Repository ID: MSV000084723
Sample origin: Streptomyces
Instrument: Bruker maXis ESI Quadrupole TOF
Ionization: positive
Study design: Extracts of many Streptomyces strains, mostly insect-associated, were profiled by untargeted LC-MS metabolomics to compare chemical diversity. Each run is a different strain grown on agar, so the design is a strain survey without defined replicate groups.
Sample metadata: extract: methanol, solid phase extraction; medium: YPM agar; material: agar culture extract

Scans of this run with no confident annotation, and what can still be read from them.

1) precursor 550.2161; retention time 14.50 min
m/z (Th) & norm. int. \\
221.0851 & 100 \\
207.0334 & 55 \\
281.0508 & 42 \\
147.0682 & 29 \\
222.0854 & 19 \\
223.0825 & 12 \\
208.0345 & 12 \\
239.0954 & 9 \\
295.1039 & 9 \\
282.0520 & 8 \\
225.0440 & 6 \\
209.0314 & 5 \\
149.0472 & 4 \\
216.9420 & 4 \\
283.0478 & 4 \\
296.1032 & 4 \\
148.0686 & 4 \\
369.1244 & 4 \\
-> Reads as siloxane background ion. Confidence 0.95.

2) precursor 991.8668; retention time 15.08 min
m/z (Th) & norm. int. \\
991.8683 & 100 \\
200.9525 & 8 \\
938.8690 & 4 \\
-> Reads as siloxane background ion. This scan alone may not settle the call. Confidence 0.93.

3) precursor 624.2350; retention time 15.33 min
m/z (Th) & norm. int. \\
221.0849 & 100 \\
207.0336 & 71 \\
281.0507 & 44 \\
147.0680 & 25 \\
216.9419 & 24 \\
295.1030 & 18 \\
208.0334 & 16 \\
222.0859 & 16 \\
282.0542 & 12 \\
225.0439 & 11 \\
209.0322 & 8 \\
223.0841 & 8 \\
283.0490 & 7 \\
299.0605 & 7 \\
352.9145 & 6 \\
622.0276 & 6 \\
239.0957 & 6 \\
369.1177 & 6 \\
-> Reads as siloxane background ion. Confidence 0.95.

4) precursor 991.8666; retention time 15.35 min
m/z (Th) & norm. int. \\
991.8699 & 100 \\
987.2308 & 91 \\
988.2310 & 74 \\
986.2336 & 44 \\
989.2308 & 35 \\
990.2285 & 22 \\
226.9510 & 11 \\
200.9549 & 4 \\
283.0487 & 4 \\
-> Reads as siloxane background ion. This scan alone may not settle the call. Confidence 0.93.
